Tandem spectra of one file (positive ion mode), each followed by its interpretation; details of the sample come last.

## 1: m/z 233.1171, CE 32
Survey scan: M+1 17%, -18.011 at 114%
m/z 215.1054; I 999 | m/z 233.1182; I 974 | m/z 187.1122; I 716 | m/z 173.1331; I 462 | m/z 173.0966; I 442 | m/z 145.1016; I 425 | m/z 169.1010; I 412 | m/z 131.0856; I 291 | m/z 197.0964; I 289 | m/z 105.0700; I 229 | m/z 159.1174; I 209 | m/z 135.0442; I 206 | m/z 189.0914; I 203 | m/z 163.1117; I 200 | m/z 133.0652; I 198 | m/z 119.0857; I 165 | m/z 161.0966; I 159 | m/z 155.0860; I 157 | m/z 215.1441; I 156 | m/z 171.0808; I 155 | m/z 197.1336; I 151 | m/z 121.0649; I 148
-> Ion formula C14H17O3+; adduct and structure open. Retention 572 s.

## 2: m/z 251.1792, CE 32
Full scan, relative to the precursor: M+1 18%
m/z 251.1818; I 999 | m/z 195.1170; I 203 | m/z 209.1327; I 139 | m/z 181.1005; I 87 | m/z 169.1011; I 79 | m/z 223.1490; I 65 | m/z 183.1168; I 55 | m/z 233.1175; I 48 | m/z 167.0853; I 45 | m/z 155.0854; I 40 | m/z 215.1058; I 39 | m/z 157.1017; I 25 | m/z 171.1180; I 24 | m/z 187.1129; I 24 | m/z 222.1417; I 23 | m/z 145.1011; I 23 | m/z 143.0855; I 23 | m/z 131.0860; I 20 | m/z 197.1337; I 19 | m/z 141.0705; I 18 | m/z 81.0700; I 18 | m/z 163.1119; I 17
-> Mass differences fit C2H4 to 223.1490, C3H6 to 209.1327, C4H8 to 195.1170, C5H8 to 183.1168. By mass alone: 169.1011 C13H13+, 157.1017 C12H13+, 155.0854 C12H11+, 145.1011 C11H13+, 143.0855 C11H11+. Retention 572 s.

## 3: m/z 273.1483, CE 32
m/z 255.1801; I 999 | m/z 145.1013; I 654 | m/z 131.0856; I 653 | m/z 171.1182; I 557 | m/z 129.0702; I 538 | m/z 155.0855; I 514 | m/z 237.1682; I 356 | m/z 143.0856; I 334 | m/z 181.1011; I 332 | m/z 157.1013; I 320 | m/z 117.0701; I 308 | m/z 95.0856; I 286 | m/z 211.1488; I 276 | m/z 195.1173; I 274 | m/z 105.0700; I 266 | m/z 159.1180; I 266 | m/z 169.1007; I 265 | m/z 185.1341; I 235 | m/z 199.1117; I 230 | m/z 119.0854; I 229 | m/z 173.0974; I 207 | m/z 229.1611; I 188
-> Tentative composition C17H21O3+. This ion alone may not settle the call. The spectrum may be mixed. Retention 572 s.

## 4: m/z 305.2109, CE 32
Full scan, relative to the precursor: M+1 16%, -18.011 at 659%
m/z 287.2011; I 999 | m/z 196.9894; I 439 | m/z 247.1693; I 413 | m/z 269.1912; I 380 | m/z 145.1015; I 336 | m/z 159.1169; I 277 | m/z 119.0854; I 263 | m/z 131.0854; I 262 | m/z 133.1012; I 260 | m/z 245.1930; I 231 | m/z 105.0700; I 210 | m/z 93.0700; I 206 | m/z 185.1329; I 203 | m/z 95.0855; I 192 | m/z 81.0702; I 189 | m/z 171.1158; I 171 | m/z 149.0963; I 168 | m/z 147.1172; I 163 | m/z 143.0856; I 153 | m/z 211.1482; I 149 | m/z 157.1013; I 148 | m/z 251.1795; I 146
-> Mass differences fit H2O to 287.2011, 3 H2O to 251.1795. By mass alone: 159.1169 C12H15+, 145.1015 C11H13+, 133.1012 C10H13+, 131.0854 C10H11+, 119.0854 C9H11+. Retention 572 s.

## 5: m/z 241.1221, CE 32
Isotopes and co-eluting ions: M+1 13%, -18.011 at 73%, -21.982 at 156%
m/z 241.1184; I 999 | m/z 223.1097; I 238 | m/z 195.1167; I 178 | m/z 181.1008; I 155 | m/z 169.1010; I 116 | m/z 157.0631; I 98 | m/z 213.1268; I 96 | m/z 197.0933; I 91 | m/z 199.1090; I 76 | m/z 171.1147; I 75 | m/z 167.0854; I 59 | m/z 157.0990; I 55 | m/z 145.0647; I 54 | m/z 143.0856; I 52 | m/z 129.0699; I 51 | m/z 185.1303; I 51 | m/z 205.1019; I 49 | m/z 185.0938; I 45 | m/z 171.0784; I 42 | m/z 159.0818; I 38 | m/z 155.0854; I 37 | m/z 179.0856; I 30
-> Mass differences fit CO to 213.1268, 2 H2O to 205.1019, CH2O2 to 195.1167, C2H4O2 to 181.1008. By mass alone: 169.1010 C13H13+, 155.0854 C12H11+, 143.0856 C11H11+, 129.0699 C10H9+. Retention 572 s.

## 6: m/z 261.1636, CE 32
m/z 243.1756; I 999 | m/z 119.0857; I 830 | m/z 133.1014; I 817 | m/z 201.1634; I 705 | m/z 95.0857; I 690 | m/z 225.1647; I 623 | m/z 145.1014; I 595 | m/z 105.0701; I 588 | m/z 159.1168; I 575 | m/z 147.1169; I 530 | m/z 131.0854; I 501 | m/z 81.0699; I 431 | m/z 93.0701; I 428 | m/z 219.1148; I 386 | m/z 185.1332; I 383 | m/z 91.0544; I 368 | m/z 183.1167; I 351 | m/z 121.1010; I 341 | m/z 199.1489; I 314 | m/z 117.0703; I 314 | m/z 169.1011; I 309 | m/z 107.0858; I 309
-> Tentative composition C20H21+. May be an in-source fragment. The spectrum may be mixed. Retention 572 s.

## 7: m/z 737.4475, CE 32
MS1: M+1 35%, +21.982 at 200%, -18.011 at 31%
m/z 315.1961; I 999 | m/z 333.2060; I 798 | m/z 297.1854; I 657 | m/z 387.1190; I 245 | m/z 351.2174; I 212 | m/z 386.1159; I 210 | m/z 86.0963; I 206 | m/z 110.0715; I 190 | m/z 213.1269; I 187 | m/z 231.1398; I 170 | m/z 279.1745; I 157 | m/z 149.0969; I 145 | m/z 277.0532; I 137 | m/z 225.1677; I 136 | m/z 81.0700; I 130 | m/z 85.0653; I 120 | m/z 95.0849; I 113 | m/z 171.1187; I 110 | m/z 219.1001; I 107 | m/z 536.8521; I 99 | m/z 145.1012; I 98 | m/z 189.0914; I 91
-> By mass alone: 145.1012 C11H13+, 110.0715 C5H8N3+, 86.0963 C5H12N+, 85.0653 C5H9O+, 81.0700 C6H9+. Retention 572 s.

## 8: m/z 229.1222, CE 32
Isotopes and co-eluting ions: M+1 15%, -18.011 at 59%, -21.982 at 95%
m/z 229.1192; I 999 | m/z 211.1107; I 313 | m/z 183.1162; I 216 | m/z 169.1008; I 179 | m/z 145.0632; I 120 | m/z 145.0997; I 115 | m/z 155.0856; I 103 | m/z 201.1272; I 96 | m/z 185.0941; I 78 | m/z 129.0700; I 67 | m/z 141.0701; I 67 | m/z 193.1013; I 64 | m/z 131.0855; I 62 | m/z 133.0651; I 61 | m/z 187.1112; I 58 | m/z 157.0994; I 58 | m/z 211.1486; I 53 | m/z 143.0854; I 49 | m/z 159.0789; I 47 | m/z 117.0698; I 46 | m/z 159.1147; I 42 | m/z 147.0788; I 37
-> Mass differences fit H2O to 211.1107, CO to 201.1272, CH2O2 to 183.1162, C2H4O2 to 169.1008. By mass alone: 169.1008 C13H13+, 155.0856 C12H11+, 141.0701 C11H9+, 131.0855 C10H11+, 129.0700 C10H9+. Retention 572 s.

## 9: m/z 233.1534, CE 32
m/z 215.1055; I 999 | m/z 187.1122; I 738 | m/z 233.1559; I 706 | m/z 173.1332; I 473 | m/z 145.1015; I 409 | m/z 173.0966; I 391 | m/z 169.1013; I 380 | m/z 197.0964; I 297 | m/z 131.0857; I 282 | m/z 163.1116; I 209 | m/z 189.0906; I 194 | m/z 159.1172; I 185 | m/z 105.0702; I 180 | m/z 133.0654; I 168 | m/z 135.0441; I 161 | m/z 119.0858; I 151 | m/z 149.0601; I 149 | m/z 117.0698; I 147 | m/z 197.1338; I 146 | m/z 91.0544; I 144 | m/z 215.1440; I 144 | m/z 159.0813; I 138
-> Mass differences fit C2H6O to 187.1122, C2H4O2 to 173.1332. By mass alone: 173.1332 C13H17+, 163.1116 C11H15O+, 159.1172 C12H15+, 145.1015 C11H13+, 131.0857 C10H11+. The spectrum may be mixed. Retention 572 s.

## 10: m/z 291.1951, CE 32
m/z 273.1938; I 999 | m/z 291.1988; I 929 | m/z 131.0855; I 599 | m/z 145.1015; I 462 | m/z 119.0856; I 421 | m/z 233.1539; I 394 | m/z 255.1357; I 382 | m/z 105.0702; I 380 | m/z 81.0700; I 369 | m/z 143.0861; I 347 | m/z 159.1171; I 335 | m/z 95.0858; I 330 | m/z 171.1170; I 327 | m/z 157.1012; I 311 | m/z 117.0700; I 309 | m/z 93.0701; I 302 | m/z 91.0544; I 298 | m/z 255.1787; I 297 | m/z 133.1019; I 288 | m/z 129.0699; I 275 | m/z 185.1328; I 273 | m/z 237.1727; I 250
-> By mass alone: 145.1015 C11H13+, 131.0855 C10H11+, 119.0856 C9H11+, 105.0702 C8H9+, 81.0700 C6H9+. The spectrum may be mixed. Retention 573 s.

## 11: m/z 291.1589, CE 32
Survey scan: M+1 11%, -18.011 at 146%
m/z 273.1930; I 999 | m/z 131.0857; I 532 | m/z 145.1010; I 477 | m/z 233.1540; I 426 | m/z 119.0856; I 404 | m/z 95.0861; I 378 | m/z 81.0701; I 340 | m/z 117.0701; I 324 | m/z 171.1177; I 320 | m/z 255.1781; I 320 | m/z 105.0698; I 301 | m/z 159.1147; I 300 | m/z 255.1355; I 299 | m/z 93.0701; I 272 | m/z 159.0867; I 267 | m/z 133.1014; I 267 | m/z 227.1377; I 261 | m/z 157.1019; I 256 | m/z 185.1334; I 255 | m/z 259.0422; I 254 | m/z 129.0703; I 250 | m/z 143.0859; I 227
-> Tentative composition C17H23O4+. A better scan would help confirm this. Retention 573 s.

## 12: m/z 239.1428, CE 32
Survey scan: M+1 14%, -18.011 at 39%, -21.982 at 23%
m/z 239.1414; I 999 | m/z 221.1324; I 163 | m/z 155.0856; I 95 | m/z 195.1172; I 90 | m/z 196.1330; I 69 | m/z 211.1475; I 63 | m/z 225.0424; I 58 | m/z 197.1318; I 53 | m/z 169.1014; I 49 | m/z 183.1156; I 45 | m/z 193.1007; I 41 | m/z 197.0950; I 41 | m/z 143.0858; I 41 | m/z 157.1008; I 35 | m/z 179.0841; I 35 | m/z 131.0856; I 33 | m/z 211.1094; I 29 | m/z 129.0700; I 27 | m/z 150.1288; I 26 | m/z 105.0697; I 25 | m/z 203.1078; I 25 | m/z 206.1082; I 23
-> Mass differences fit H2O to 221.1324, CO to 211.1475, C2H2O to 197.1318, C2H6O to 193.1007. By mass alone: 169.1014 C13H13+, 157.1008 C12H13+, 155.0856 C12H11+, 143.0858 C11H11+, 131.0856 C10H11+. Retention 573 s.

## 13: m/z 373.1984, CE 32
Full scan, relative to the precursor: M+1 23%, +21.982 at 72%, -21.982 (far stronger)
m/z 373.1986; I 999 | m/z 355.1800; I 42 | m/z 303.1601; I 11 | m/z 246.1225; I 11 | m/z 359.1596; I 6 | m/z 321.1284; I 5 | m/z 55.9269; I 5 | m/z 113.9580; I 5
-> Tentative composition C20H30NaO5+. Retention 574 s.

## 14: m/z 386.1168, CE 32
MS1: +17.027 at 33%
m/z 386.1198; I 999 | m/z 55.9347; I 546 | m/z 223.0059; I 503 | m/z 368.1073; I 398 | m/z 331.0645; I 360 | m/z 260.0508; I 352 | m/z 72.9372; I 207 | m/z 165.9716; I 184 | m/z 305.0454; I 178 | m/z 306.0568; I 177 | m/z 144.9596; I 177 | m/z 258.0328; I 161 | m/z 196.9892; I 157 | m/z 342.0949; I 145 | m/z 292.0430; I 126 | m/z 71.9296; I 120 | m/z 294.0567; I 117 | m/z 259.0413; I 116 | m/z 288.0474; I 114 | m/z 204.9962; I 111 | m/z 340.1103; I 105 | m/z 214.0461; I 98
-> Likely iron adduct ion: FeC17H29NO3Cl+. Retention 574 s.

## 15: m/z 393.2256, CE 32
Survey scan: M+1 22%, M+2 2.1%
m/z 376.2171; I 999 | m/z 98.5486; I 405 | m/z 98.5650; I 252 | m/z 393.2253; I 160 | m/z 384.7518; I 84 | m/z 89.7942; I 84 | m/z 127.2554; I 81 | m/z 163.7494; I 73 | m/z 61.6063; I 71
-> Tentative composition C20H34NaO6+. A better scan would help confirm this. Much of the strong signal is not assigned to this ion. Retention 574 s.

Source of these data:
MS platform: Thermo Q Exactive HF-X Orbitrap
Run type: pooled QC
Sample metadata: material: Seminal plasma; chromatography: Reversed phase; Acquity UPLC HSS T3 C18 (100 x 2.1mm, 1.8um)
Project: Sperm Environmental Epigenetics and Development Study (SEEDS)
